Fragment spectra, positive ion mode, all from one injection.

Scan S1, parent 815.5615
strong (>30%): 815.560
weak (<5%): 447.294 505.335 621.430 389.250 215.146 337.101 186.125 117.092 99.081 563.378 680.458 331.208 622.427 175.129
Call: Tentative composition C46H81NaO8P+. This ion alone may not settle the call. RT = 584 s.
Assigned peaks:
  99.081: C6H11O+
  117.092: C6H13O2+
  215.146: C15H19O+
  815.560: C46H81NaO8P+ (precursor)

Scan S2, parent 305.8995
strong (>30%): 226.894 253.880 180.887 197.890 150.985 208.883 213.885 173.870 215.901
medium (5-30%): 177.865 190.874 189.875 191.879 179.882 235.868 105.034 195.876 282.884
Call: Likely inorganic or metal-containing ion. RT = 740 s

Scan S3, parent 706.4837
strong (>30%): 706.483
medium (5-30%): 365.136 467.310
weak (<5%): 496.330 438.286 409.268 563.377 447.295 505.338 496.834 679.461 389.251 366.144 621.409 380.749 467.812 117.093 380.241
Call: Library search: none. Candidate ion formulas, none certain: C40H69NO7P+, score 0.16. RT = 705 s

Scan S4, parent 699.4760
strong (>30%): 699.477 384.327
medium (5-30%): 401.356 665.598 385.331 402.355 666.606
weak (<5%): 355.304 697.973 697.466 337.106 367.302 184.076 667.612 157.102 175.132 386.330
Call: Tentatively the lipid PC 30:4 (C38H68NO8P, [M+H]+). What was isolated is the M+1 isotope of that ion. RT = 547 s

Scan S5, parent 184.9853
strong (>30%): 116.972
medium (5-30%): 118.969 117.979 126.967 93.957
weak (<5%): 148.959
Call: Likely inorganic or metal-containing ion. RT = 708 s

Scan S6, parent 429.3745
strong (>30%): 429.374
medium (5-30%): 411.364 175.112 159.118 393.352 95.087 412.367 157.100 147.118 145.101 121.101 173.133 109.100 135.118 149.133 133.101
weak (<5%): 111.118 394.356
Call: Tentatively CCC(CCC(C)C1CCC2C3C(=O)C=C4CC(O)CCC4(C)C3CCC12C)C(C)C or a related isomer (C29H48O2, [M+H]+). Class: Steroids and steroid derivatives. RT = 564 s.
Assigned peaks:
  95.087: C7H11+
  109.100: C8H13+
  111.118: C8H15+
  121.101: C9H13+
  133.101: C10H13+
  135.118: C10H15+
  145.101: C11H13+
  147.118: C11H15+
  149.133: C11H17+
  157.100: C12H13+
  159.118: C12H15+
  173.133: C13H17+
  175.112: C12H15O+
  393.352: C29H45+
  411.364: C29H47O+
  429.374: C29H49O2+ (precursor)
Structure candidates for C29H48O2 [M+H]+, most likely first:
  CCC(CCC(C)C1CCC2C3C(=O)C=C4CC(O)CCC4(C)C3CCC12C)C(C)C (0.24)
  6alpha-hydroxystigmast-4-en-3-one, CCC(CCC(C)C1CCC2C3CC(O)C4=CC(=O)CCC4(C)C3CCC12C)C(C)C (0.10)
  CCC(CCC(C)C1CCC2C3C(C=O)=C4CC(O)CCC4(C)C3CCC12C)C(C)C (0.05)
  none of these (0.61)

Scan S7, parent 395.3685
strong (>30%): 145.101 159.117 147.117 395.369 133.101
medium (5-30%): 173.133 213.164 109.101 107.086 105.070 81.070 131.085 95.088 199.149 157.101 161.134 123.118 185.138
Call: Tentative composition C29H47+. Class: Steroids and steroid derivatives. RT = 554 s.
Assigned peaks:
  81.070: C6H9+
  105.070: C8H9+
  107.086: C8H11+
  109.101: C8H13+
  123.118: C9H15+
  131.085: C10H11+
  133.101: C10H13+
  145.101: C11H13+
  147.117: C11H15+
  157.101: C12H13+
  159.117: C12H15+
  161.134: C12H17+
  173.133: C13H17+
  199.149: C15H19+
  213.164: C16H21+
  395.369: C29H47+ (precursor)
Structure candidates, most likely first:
  Ikshusterol, CCC(CCC(C)C1CCC2C3C(O)C=C4CC(O)CCC4(C)C3CCC12C)C(C)C as [M+H-2H2O]+ (0.19)
  Stigmast-4-ene-3,6-diol, CCC(CCC(C)C1CCC2C3CC(O)C4=CC(O)CCC4(C)C3CCC12C)C(C)C as [M+H-2H2O]+ (0.04)
  CCC(CCC(C)C1CCC2C3C=CC4=CC=CCC4(C)C3CCC12C)C(C)C as [M+H]+ (0.04)
  none of these (0.73)

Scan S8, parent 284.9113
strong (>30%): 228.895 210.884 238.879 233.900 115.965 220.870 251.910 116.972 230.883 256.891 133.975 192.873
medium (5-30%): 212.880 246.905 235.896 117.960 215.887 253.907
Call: Likely inorganic or metal-containing ion. RT = 658 s

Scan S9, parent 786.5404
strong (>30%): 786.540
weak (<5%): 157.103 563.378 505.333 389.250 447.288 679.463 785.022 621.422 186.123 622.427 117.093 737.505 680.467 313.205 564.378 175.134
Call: Probably PC O-36:6, C44H78NO7P, as [M+Na]+. This ion alone may not settle the call. RT = 578 s.
Assigned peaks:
  117.093: C6H13O2+
  157.103: C12H13+
  175.134: C9H19O3+
  786.540: C44H78NNaO7P+ (precursor)

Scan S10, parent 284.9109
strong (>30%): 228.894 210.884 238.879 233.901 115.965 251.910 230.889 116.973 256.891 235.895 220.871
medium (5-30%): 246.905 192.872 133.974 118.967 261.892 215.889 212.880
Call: Likely inorganic or metal-containing ion. RT = 691 s

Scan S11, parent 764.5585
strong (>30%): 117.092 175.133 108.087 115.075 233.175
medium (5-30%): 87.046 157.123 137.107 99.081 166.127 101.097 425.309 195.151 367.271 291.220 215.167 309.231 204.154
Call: Tentative composition C44H79NO7P+. A better scan would help confirm this. RT = 576 s.
Assigned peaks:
  87.046: C4H7O2+
  99.081: C6H11O+
  101.097: C6H13O+
  115.075: C6H11O2+
  117.092: C6H13O2+
  157.123: C9H17O2+
  175.133: C9H19O3+
  233.175: C12H25O4+
  425.309: C28H41O3+

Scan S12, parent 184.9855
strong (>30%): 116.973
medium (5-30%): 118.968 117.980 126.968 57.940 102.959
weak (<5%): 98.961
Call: Likely inorganic or metal-containing ion. RT = 709 s

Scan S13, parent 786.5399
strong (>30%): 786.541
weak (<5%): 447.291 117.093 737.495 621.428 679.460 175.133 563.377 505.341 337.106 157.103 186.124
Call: Tentatively the lipid PC O-36:6 (C44H78NO7P, [M+Na]+). This ion alone may not settle the call. RT = 571 s.
Assigned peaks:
  117.093: C6H13O2+
  175.133: C9H19O3+
  186.124: C11H17NNa+
  786.541: C44H78NNaO7P+ (precursor)

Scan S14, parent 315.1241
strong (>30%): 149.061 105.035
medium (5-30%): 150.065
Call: Likely Diethylene glycol dibenzoate, O=C(OCCOCCOC(=O)c1ccccc1)c1ccccc1 or a close isomer (C18H18O5, [M+H]+). RT = 498 s.
Assigned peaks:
  105.035: C7H5O+
  149.061: C9H9O2+
Structure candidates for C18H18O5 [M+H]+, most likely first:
  Diethylene glycol dibenzoate, O=C(OCCOCCOC(=O)c1ccccc1)c1ccccc1 (0.45)
  none of these (0.55)

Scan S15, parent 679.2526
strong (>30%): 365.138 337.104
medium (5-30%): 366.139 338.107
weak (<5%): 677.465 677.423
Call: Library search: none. Candidate ion formulas, none certain: C40H39O10+, score 0.17. RT = 559 s

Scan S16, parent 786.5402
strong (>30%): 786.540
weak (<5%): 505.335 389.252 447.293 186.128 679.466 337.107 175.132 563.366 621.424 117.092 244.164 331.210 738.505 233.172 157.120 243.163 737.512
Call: Probably PC O-36:6, C44H78NO7P, as [M+Na]+. This ion alone may not settle the call. RT = 573 s.
Assigned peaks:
  117.092: C6H13O2+
  175.132: C9H19O3+
  786.540: C44H78NNaO7P+ (precursor)

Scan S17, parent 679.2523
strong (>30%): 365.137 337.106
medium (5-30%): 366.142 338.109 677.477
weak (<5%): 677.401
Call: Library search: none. Candidate ion formulas, none certain: C40H39O10+, score 0.16. RT = 557 s

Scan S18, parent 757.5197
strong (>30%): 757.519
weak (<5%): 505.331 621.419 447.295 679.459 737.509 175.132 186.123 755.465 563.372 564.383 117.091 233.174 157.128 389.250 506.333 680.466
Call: Tentative composition C42H75N2NaO6P+. This ion alone may not settle the call. RT = 561 s

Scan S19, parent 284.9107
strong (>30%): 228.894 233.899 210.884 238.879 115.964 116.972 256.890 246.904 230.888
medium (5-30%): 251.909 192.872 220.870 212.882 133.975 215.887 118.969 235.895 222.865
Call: Likely inorganic or metal-containing ion. RT = 624 s

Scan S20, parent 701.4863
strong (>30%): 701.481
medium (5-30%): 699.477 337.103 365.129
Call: Tentative composition C36H70NaO11+. A better scan would help confirm this. RT = 508 s

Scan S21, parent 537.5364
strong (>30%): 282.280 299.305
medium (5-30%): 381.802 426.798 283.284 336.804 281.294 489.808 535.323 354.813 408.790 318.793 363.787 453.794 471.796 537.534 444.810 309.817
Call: Tentatively N-[2-(hexadecanoylamino)ethyl]hexadecanamide, CCCCCCCCCCCCCCCC(=O)NCCNC(=O)CCCCCCCCCCCCCCC or a related isomer (C34H68N2O2, [M+H]+). Class: Fatty Acyls. RT = 677 s.
Assigned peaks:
  281.294: C18H37N2+
  282.280: C18H36NO+
  299.305: C18H39N2O+
  537.534: C34H69N2O2+ (precursor)
Structure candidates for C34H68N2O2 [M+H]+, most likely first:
  N-[2-(hexadecanoylamino)ethyl]hexadecanamide, CCCCCCCCCCCCCCCC(=O)NCCNC(=O)CCCCCCCCCCCCCCC (0.65)
  none of these (0.35)

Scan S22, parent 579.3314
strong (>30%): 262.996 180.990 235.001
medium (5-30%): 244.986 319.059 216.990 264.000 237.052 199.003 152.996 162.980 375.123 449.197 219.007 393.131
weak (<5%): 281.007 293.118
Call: Ion C28H52O10P+, likely [M+H]+ of C28H51O10P; structure open. A better scan would help confirm this. RT = 492 s.
Assigned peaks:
  152.996: C3H6O5P+
  162.980: C4H4O5P+
  180.990: C4H6O6P+
  216.990: C7H6O6P+
  237.052: C8H14O6P+
  244.986: C8H6O7P+
  393.131: C16H26O9P+
  449.197: C20H34O9P+
Structure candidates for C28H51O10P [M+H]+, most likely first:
  CCCCOC(=O)CC(C(=O)OCCCC)P(=O)(OCCCC)C(CC(=O)OCCCC)C(=O)OCCCC (in silico) (0.13)
  none of these (0.87)

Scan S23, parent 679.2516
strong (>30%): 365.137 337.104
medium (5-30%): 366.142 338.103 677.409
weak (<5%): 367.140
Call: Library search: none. Candidate ion formulas, none certain: C40H39O10+, score 0.11. RT = 608 s

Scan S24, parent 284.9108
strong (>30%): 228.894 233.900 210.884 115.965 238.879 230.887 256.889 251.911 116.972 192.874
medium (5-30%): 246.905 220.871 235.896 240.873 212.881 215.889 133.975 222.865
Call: Likely inorganic or metal-containing ion. RT = 723 s

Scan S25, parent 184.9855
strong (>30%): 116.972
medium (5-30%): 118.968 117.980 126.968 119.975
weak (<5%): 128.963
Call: Likely inorganic or metal-containing ion. RT = 733 s

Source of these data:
Sample origin: Homo sapiens
Instrument: maXis
Preparation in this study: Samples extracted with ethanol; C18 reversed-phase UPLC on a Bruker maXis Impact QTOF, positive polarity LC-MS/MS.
Material: skin swab
Method: C18 RP-UPLC maXis Impact positive mode
Clinical group: healthy late preterm infant
Repository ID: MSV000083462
